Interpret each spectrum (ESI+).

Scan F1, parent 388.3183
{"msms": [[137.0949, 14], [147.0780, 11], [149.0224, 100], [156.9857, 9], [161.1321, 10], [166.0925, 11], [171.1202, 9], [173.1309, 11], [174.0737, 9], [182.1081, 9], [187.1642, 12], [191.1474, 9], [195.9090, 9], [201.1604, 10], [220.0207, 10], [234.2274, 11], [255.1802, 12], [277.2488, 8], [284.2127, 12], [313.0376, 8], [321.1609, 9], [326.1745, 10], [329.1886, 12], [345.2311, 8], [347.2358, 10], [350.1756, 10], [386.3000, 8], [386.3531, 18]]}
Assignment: Ion formula probably C25H42NO2+. A better scan would help confirm this. Some main peaks are unassigned, so the spectrum may be mixed. RT = 811 s

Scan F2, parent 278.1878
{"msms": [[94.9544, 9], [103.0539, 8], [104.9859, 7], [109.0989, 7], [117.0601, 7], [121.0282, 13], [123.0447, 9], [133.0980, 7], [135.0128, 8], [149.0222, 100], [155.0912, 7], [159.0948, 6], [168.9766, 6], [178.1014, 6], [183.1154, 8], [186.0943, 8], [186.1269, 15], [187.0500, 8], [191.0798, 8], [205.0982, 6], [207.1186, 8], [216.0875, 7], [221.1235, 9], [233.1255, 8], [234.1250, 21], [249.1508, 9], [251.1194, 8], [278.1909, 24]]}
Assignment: Ion formula probably C20H24N+. A better scan would help confirm this. Some main peaks are unassigned, so the spectrum may be mixed. RT = 811 s

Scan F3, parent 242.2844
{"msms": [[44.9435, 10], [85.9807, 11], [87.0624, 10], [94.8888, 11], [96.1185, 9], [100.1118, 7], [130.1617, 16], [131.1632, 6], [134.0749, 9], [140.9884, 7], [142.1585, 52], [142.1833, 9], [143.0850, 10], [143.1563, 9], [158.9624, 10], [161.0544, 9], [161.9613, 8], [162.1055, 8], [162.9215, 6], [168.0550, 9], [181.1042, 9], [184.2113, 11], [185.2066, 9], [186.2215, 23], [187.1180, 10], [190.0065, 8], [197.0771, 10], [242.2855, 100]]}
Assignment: Neutral losses: C4H8 to 186.2215. By mass alone: 142.1585 C9H20N+, 100.1118 C6H14N+. No confident formula. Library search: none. RT = 968 s

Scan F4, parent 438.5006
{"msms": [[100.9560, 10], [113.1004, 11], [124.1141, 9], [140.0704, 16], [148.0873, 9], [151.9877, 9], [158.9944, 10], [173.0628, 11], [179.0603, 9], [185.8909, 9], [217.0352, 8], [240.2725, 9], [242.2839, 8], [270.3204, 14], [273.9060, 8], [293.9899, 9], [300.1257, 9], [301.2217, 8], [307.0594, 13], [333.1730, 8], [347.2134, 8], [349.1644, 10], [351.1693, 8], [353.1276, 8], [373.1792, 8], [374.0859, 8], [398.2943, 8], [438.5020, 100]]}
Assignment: Ion formula probably C30H64N+. A better scan would help confirm this. RT = 800 s

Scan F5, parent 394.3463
{"msms": [[106.0624, 1], [134.0965, 19, "C9H12N+"], [135.0991, 2], [143.0037, 1], [145.0169, 1], [147.1238, 1], [147.9060, 1], [174.9894, 1], [184.8896, 1], [215.0515, 1], [224.9901, 1], [270.0806, 1], [313.1723, 1], [322.2522, 4, "C23H32N+ (C5H12 lost)"], [323.2589, 8, "C23H33N+•"], [323.3411, 1], [324.2592, 1], [349.2297, 1], [394.3470, 100]]}
Assignment: Ion C28H44N+, likely [M+H]+ of C28H43N; structure open. A better scan would help confirm this. RT = 844 s.
Structure candidates for C28H43N [M+H]+, most likely first: DODPA, CC(C)(C)CC(C)(C)c1ccc(Nc2ccc(C(C)(C)CC(C)(C)C)cc2)cc1 (0.30); CCC(C)CC(C)(C)c1ccc(Nc2ccc(C(C)(C)CC(C)(C)C)cc2)cc1 (0.04); other (0.66)

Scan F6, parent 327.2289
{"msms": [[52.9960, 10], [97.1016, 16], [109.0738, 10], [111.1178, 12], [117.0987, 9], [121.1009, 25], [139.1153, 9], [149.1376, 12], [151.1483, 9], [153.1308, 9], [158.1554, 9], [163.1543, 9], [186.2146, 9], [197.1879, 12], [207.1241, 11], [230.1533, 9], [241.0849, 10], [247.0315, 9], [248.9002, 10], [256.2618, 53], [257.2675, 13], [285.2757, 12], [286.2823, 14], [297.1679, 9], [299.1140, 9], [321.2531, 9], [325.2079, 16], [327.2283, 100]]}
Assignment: By mass alone: 151.1483 C11H19+, 121.1009 C9H13+, 97.1016 C7H13+. No confident formula. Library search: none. RT = 791 s

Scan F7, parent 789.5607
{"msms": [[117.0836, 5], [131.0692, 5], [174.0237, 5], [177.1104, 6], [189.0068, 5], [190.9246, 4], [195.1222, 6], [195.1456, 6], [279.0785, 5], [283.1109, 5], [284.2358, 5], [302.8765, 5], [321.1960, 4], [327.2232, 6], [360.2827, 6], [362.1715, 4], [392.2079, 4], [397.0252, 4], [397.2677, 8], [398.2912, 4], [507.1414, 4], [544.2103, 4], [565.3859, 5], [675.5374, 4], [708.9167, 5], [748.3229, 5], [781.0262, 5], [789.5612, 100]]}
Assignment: Ion formula probably C48H78NaO7+. A better scan would help confirm this. RT = 793 s

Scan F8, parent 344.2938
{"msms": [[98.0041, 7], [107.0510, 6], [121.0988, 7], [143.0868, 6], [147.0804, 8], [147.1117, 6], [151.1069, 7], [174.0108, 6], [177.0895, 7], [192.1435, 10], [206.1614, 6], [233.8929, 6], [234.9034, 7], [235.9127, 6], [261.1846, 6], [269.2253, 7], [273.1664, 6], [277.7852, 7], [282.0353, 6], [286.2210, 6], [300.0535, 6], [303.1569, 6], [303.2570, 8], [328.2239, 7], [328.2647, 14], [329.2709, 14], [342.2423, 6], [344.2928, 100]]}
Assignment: Ion formula probably C23H38NO+. A better scan would help confirm this. RT = 829 s

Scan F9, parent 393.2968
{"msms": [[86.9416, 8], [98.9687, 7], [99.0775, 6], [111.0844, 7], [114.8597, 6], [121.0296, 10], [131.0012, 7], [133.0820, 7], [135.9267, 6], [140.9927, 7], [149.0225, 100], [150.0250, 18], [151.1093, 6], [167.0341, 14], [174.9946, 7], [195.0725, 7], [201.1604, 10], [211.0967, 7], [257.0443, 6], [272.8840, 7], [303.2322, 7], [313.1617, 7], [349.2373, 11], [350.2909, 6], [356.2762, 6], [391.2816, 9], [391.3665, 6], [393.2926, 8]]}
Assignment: Ion formula probably C22H42NaO4+. RT = 811 s

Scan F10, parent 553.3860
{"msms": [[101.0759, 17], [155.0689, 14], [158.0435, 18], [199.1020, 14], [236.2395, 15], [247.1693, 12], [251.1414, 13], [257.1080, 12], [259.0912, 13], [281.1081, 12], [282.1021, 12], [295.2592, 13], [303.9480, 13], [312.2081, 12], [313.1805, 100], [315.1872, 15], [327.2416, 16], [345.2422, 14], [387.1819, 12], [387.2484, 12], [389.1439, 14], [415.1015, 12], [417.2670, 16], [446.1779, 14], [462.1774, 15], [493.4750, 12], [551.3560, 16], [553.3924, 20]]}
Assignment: Tentatively vitamin e succinate, Cc1c(C)c2c(c(C)c1OC(=O)CCC(=O)O)CCC(C)(CCCC(C)CCCC(C)CCCC(C)C)O2 or a related isomer (C33H54O5, [M+Na]+). Some main peaks are unassigned, so the spectrum may be mixed. RT = 859 s

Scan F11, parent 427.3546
{"msms": [[61.0391, 9], [95.0854, 13, "C7H11+"], [107.0893, 8], [116.9719, 8], [137.0968, 19], [138.1021, 8], [142.8444, 9], [149.0249, 10], [152.0637, 8], [153.0950, 9], [157.0330, 8], [165.0894, 100, "C10H13O2+"], [171.0240, 8], [179.1002, 7], [180.9912, 8], [181.0260, 7], [190.8616, 8], [198.0375, 9], [205.1221, 8, "C13H17O2+"], [213.0709, 7], [227.1478, 8], [240.2001, 10], [252.8958, 8], [286.1024, 8], [311.1412, 9], [327.2307, 10, "C22H31O2+"], [337.1681, 12], [425.3533, 8]]}
Assignment: The ion is C29H47O2+. A better scan would help confirm this. RT = 783 s

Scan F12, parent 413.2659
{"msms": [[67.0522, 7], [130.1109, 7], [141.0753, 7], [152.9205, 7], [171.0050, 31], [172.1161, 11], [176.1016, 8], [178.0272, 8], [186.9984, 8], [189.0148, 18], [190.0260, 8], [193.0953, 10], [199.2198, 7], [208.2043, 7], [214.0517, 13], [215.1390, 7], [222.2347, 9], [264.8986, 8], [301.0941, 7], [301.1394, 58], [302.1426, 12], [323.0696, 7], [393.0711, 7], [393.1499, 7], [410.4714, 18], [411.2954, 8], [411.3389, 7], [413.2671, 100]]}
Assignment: Ion C24H38NaO4+, likely [M+Na]+ of C24H38O4; structure open. RT = 804 s

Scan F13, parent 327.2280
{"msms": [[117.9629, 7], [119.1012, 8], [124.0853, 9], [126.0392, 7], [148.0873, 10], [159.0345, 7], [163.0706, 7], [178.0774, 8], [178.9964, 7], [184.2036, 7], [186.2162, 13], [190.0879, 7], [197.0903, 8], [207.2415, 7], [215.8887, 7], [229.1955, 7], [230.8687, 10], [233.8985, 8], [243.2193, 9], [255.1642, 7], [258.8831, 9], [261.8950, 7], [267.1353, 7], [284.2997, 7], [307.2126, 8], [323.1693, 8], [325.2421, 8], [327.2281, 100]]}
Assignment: Ion formula probably C20H32NaO2+. A better scan would help confirm this. RT = 759 s

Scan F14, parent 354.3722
{"msms": [[104.1059, 4, "C5H14NO+"], [105.0702, 4], [111.1160, 4, "C8H15+"], [115.0579, 3], [116.1072, 4, "C6H14NO+"], [135.0937, 3], [144.1517, 4], [145.0193, 4], [154.9105, 4], [158.1519, 6], [175.1480, 4], [192.0167, 4], [199.0262, 3], [227.1419, 4], [233.8716, 4], [242.2841, 4, "C16H36N+"], [266.0547, 3], [270.8319, 3], [278.1962, 3], [284.2931, 57, "C18H38NO+ (C5H10 lost)"], [284.3393, 4], [285.2977, 14], [287.3108, 4], [311.2394, 6], [313.1325, 4], [335.2435, 4], [352.3549, 3], [354.3713, 100, "C23H48NO+ precursor"]]}
Assignment: Tentatively N-undecyldodecanamide, CCCCCCCCCCCNC(=O)CCCCCCCCCCC or a related isomer (C23H47NO, [M+H]+). RT = 828 s

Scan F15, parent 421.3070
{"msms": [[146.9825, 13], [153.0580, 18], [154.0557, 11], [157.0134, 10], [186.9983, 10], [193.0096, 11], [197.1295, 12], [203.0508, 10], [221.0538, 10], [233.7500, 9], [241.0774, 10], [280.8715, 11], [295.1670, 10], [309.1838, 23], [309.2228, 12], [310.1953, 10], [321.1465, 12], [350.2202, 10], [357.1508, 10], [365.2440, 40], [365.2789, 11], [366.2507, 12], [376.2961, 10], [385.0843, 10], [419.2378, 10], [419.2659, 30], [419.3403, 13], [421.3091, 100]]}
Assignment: Ion formula probably C29H41O2+. This spectrum alone may not be enough to confirm it. RT = 853 s

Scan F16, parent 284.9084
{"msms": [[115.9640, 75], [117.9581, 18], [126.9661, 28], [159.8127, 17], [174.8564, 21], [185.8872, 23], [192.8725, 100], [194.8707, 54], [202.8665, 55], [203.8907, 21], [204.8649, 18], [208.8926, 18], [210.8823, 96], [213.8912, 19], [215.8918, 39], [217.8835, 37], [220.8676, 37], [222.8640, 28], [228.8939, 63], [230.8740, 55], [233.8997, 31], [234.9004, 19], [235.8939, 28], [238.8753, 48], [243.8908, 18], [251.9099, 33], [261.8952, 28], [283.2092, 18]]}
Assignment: Likely inorganic or metal-containing ion. RT = 943 s

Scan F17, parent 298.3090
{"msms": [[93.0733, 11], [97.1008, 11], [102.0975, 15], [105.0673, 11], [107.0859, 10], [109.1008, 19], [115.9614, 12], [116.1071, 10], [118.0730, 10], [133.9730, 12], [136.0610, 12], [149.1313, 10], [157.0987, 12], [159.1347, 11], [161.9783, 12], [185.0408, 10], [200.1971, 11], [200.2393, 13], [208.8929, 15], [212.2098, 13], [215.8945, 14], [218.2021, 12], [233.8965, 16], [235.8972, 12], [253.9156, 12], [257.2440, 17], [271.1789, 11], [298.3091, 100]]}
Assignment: Ion formula probably C19H40NO+. A better scan would help confirm this. Some main peaks are unassigned, so the spectrum may be mixed. RT = 771 s

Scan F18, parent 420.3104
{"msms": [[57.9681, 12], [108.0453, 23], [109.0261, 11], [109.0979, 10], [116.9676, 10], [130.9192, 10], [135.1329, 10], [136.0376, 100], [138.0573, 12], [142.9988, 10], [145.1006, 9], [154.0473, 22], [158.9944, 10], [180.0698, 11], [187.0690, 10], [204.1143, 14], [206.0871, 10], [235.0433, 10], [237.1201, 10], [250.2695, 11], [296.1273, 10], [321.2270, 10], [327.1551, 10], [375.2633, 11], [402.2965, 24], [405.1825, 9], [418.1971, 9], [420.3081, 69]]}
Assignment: The ion is C25H42NO4+. RT = 777 s

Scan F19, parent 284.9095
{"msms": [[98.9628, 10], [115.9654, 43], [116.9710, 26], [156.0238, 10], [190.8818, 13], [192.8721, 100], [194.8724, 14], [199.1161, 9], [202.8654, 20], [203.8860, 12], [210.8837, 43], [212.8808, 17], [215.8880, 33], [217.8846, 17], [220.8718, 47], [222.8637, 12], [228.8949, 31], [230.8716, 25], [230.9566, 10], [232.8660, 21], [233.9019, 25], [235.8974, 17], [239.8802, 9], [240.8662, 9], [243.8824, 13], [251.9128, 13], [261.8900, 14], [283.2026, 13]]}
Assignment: Likely inorganic or metal-containing ion. A better scan would help confirm this. RT = 907 s

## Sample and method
Listed for the study as a whole: Homo sapiens, Rattus norvegicus
Instrument: maXis
Preparation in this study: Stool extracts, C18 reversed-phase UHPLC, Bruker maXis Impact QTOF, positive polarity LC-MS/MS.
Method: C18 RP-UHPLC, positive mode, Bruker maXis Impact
Material: stool
Project: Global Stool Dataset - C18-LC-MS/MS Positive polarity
Keywords: Stool
